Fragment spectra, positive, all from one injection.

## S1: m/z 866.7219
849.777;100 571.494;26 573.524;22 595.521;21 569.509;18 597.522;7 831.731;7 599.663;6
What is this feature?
Best ion formula, uncertain: C55H96NO6+. Some main peaks are unassigned, so the spectrum may be mixed. Elutes at 1559 s.

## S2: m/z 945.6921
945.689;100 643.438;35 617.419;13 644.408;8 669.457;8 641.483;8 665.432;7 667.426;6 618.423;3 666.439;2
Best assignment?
Best ion formula, uncertain: C61H94NaO6+. A better scan would help confirm this. Elutes at 1545 s.

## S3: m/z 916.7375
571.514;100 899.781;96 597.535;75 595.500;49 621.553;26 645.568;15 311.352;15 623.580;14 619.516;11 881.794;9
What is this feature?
Best ion formula, uncertain: C59H98NO6+. Elutes at 1561 s.

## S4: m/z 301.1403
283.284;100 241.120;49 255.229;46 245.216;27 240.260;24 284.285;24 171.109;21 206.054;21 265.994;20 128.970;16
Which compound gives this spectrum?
Best ion formula, uncertain: C16H22NaO4+. Elutes at 1560 s.

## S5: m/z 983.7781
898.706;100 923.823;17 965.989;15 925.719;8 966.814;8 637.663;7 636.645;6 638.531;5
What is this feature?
Best ion formula, uncertain: C63H103N2O6+. Another ion of the same compound would help confirm this. Elutes at 1565 s.
Annotated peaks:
  636.645 C45H82N+
  637.663 C46H85+
  638.531 C45H68NO+
  898.706 C62H92NO3+ (loss of CH11NO3)

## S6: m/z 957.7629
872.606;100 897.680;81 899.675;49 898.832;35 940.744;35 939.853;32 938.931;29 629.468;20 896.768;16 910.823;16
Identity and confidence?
Best ion formula, uncertain: C61H101N2O6+. Another ion of the same compound would help confirm this. Elutes at 1556 s.

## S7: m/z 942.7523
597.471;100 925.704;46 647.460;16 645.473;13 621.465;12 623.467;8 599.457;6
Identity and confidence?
Best ion formula, uncertain: C61H100NO6+. A better scan would help confirm this. Elutes at 1564 s.

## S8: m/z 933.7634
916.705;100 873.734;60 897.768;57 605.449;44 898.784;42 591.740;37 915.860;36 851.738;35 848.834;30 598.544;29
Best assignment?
Best ion formula, uncertain: C59H101N2O6+. Another ion of the same compound would help confirm this. Elutes at 1562 s.

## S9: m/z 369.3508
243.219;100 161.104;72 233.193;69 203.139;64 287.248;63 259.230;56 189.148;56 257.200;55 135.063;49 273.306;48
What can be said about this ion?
The ion is C27H45+. A better scan would help confirm this. Some main peaks are unassigned, so the spectrum may be mixed. Elutes at 1551 s.

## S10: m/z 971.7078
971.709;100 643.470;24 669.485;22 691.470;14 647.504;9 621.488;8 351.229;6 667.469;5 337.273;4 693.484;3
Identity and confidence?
Best ion formula, uncertain: C63H96NaO6+. Elutes at 1555 s.
Annotated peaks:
  337.273 C21H37O3+
  351.229 C22H32NaO2+
  647.504 C43H67O4+
  667.469 C43H64NaO4+
  971.709 C63H96NaO6+ precursor

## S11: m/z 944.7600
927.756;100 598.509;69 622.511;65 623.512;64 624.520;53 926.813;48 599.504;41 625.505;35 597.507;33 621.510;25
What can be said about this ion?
Best ion formula, uncertain: C61H100NO6+. What was isolated is the M+2 isotope of that ion. Elutes at 1567 s.

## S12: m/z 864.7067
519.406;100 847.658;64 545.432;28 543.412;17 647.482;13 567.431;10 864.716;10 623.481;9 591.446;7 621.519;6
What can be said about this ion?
Best ion formula, uncertain: C55H94NO6+. Elutes at 1547 s.

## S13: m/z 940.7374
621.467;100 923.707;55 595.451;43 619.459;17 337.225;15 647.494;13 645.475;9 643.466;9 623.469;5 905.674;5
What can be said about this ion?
Best ion formula, uncertain: C61H98NO6+. Elutes at 1542 s.
Annotated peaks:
  337.225 C19H31NO4+•
  595.451 C42H59O2+
  619.459 C40H61NO4+•
  621.467 C44H61O2+

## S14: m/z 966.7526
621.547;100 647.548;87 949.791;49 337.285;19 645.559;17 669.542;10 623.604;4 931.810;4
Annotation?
Best ion formula, uncertain: C63H100NO6+. A better scan would help confirm this. Elutes at 1554 s.
Annotated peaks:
  621.547 C39H73O5+
  645.559 C45H73O2+
  647.548 C40H73NO5+•
  669.542 C43H73O5+

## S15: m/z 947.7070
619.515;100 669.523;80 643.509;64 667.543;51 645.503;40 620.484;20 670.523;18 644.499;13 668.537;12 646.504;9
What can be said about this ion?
The ion is C61H96NaO6+. Class: Glycerolipids. A better scan would help confirm this. Elutes at 1565 s.
Annotated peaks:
  643.509 C44H67O3+

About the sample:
Organism: Homo sapiens
Mass spectrometer: LTQ Velos ETD
Clinical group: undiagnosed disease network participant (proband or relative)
Material: blood plasma
Method: LC-MS/MS lipidomics, positive mode
Data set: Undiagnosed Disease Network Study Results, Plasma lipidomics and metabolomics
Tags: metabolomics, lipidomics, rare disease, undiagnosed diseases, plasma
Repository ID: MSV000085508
